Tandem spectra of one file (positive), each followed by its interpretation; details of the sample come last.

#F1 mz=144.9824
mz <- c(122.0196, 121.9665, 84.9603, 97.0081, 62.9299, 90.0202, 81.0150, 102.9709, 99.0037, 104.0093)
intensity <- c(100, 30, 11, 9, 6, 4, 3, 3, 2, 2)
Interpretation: Reads as inorganic or metal-containing ion. Retention 474 s.

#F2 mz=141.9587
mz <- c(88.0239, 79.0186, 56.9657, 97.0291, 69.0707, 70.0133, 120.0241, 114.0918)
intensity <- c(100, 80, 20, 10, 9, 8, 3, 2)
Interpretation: No confident match or formula. Retention 484 s.

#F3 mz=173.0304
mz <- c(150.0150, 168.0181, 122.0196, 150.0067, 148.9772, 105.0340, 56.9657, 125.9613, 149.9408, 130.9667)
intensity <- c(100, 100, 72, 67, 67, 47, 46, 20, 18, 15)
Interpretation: Reads as inorganic or metal-containing ion. This scan alone may not settle the call. Retention 474 s.

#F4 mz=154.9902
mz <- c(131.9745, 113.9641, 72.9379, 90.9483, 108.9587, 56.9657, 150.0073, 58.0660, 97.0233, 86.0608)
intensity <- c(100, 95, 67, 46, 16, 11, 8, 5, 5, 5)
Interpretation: Reads as inorganic or metal-containing ion. Retention 477 s.

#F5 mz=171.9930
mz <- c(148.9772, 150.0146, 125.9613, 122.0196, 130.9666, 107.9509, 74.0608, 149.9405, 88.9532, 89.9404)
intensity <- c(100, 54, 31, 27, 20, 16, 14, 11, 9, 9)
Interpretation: Reads as inorganic or metal-containing ion. Retention 484 s.

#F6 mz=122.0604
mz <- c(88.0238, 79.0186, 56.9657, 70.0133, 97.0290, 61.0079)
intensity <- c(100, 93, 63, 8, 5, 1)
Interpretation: By mass alone: 79.0186 C5H3O+. Retention 488 s.

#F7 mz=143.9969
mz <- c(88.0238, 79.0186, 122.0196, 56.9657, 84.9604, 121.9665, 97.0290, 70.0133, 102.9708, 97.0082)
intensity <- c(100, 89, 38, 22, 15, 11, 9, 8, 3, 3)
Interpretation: By mass alone: 97.0290 C5H5O2+, 79.0186 C5H3O+. Retention 489 s.

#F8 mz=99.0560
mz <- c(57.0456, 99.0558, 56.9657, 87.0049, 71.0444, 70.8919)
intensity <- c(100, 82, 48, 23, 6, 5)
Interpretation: Losses from the precursor: C2H2O to 57.0456. By mass alone: 57.0456 C2H5N2+. Retention 483 s.

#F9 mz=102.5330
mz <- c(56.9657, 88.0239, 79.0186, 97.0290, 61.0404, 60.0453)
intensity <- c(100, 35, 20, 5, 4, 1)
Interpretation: Unknown. Retention 484 s.

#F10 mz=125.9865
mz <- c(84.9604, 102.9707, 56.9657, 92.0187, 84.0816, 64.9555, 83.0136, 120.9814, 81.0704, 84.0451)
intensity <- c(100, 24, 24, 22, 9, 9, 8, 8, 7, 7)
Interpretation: Reads as inorganic or metal-containing ion. Retention 474 s.

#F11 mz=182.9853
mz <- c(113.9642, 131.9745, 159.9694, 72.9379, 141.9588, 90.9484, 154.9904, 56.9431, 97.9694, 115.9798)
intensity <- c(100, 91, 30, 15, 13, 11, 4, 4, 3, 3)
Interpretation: Reads as inorganic or metal-containing ion. Retention 483 s.

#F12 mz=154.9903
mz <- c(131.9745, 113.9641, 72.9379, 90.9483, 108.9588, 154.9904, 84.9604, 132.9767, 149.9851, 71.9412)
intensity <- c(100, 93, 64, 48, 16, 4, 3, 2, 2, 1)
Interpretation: Reads as inorganic or metal-containing ion. Retention 488 s.

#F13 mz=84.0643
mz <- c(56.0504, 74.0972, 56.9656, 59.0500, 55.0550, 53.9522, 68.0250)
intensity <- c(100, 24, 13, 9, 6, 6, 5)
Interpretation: No confident match or formula. Retention 477 s.

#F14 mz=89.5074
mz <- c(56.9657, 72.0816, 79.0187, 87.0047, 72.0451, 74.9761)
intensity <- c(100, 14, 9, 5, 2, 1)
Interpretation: Unassigned. Retention 489 s.

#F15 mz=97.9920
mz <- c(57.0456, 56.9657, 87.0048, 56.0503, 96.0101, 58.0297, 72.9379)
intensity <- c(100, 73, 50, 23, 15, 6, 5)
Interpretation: Unassigned. Retention 481 s.

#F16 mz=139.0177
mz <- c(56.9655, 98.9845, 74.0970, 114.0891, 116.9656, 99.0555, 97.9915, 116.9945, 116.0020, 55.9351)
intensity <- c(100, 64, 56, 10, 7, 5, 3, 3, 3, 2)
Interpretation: Reads as inorganic or metal-containing ion. Retention 492 s.

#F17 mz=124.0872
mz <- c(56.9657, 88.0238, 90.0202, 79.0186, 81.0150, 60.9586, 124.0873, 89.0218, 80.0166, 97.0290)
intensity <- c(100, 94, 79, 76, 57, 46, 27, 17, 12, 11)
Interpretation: Tentative composition C6H10N3+. This scan alone may not settle the call. Much of the strong signal is not assigned to this ion. Retention 490 s.

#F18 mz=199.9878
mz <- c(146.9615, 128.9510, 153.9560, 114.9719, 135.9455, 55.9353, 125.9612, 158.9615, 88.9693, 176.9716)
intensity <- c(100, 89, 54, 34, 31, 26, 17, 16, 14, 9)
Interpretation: Reads as inorganic or metal-containing ion. Retention 481 s.

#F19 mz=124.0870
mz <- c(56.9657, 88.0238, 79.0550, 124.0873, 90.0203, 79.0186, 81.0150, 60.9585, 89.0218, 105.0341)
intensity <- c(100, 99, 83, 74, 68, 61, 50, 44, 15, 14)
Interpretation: Tentative composition C6H10N3+. This spectrum alone may not be enough to confirm it. Much of the strong signal is not assigned to this ion. Retention 475 s.

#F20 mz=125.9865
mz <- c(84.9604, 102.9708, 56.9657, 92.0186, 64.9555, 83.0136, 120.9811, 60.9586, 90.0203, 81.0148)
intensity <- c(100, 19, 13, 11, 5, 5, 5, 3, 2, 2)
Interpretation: Reads as inorganic or metal-containing ion. Retention 486 s.

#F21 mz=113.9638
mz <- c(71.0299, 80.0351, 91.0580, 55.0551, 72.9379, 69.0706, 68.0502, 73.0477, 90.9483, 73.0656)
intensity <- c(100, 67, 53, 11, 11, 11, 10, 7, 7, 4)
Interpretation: No confident match or formula. Retention 476 s.

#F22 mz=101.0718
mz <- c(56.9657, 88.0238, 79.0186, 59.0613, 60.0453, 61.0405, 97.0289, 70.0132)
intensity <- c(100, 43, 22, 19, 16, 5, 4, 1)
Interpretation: Losses from the precursor: C2H2O to 59.0613. By mass alone: 60.0453 C2H6NO+, 59.0613 C2H7N2+. Retention 482 s.

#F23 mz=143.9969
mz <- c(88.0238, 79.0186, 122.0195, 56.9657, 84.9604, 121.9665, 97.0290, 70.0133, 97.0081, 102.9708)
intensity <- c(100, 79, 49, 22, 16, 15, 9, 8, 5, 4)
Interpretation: By mass alone: 97.0290 C5H5O2+, 79.0186 C5H3O+. Retention 478 s.

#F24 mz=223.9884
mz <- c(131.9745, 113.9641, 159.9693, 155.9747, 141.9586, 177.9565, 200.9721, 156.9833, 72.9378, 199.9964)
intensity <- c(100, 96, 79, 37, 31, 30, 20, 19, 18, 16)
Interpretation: Reads as inorganic or metal-containing ion. Retention 489 s.

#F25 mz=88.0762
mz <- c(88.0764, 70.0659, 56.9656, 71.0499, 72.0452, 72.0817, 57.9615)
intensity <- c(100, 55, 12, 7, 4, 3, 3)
assignment <- c("precursor", "C4H8N+ loss of H2O", NA, "C4H7O+ loss of NH3", "C3H6NO+ loss of CH4", NA, NA)
Interpretation: Likely formula C4H9NO ([M+H]+, ion C4H10NO+). This scan alone may not settle the call. Retention 475 s.
Structure candidates for C4H9NO [M+H]+, most likely first: 0.35 N-ethylacetamide, CCNC(C)=O | 0.05 3-methylazetidin-2-ol, CC1CNC1O | 0.05 1-methylazetidin-2-ol, CN1CCC1O | 0.03 2-methylazetidin-2-ol, CC1(O)CCN1 | 0.52 something else

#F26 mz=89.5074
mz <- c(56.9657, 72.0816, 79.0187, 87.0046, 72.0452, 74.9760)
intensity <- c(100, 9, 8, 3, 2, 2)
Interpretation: No annotation. Retention 478 s.

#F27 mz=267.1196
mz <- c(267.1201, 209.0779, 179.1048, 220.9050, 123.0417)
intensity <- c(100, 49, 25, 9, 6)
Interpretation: The ion is C12H20NaO5+. This scan alone may not settle the call. Retention 492 s.

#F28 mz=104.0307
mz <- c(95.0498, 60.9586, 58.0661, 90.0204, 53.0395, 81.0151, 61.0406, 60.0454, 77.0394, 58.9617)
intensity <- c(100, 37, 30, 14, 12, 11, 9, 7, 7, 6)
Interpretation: Unknown. Retention 481 s.

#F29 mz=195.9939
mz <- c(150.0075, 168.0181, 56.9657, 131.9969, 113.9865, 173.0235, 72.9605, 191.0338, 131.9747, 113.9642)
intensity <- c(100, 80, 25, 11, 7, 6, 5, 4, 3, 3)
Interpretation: Reads as inorganic or metal-containing ion. This scan alone may not settle the call. Retention 476 s.

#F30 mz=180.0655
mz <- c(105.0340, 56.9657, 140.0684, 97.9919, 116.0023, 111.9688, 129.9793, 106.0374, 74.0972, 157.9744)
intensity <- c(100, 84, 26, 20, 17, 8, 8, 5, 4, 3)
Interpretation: Tentative composition C9H10NO3+. Much of the strong signal is not assigned to this ion. Retention 487 s.

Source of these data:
Sample origin: Equus caballus
Study design: Plasma from Arabian horses with equine metabolic syndrome (obesity, hyperinsulinemia) and matched controls was profiled by untargeted LC-MS to find metabolic markers. Groups are control, EMS and EMS treated.
Run details: material: blood plasma; health: equine metabolic syndrome; method: dd-MS2 acquisition
Study: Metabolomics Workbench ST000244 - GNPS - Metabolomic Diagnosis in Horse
